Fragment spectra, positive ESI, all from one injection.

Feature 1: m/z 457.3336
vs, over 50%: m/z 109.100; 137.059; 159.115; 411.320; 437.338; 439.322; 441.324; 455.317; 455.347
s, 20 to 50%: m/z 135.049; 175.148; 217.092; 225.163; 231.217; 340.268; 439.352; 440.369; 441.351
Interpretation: Composition C29H45O4+; not identified further. This scan alone may not settle the call. It comes off at 437 s.

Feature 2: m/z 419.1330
vs, over 50%: m/z 389.086 [C19H17O9+ (C2H6 lost)]; 419.134 [C21H23O9+ precursor]
s, 20 to 50%: m/z 361.093 [C18H17O8+ (C3H6O lost)]; 404.109 [C20H20O9+•]
m, 5 to 20%: m/z 215.146; 265.249; 331.044 [C16H11O8+ (C5H12O lost)]; 339.286; 346.066 [C17H14O8+•]; 362.100 [C18H18O8+•]; 371.078 [C19H15O8+ (C2H8O lost)]; 374.058; 390.090; 399.319; 401.335; 405.108; 417.302; 417.333
Interpretation: Tentatively COc1ccc(-c2oc3c(OC)c(OC)c(OC)c(O)c3c(=O)c2OC)cc1OC or a related isomer (C21H22O9, [M+H]+). It comes off at 454 s.

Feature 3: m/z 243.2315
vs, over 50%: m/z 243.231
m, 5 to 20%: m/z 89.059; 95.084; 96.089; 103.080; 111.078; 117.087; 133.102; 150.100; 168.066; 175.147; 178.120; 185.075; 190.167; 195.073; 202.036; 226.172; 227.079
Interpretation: Best ion formula, uncertain: C15H31O2+. Some main peaks are unassigned, so the spectrum may be mixed. It comes off at 455 s.

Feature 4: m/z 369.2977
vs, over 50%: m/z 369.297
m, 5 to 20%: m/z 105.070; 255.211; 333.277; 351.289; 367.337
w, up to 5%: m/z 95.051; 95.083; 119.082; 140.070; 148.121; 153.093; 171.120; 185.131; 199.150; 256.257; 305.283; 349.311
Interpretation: Precursor loses 2 H2O to 333.277, CH2O2 + H2O to 305.283. Small ions: 105.070 C8H9+. It comes off at 458 s.

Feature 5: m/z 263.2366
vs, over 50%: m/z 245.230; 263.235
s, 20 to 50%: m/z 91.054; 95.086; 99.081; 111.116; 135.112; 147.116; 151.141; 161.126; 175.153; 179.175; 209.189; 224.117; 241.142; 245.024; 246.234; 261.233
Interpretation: Composition C18H31O+; not identified further. It comes off at 457 s.

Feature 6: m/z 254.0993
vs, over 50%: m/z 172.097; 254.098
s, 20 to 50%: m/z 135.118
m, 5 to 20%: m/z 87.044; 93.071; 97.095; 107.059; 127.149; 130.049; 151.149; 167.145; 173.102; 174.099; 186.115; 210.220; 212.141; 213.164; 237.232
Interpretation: Best ion formula, uncertain: C10H17NNaO5+. It comes off at 457 s.

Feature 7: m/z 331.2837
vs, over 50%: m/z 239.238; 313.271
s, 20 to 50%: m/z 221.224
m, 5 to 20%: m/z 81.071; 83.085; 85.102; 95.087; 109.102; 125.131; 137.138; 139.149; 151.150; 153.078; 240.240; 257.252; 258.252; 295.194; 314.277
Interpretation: Best ion formula, uncertain: C19H39O4+. This scan alone may not settle the call. It comes off at 441 s.

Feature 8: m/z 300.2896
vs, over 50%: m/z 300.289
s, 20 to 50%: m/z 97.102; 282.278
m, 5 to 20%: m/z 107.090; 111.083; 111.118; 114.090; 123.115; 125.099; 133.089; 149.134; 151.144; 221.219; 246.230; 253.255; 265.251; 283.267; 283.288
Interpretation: Best ion formula, uncertain: C18H38NO2+. This scan alone may not settle the call. It comes off at 448 s.

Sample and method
Organism: Homo sapiens
MS platform: maXis
Material: skin of right hand
Title: Amazon urbanization skin and environmental samples
Keywords: Amazon, skin, environment, urbanization
MassIVE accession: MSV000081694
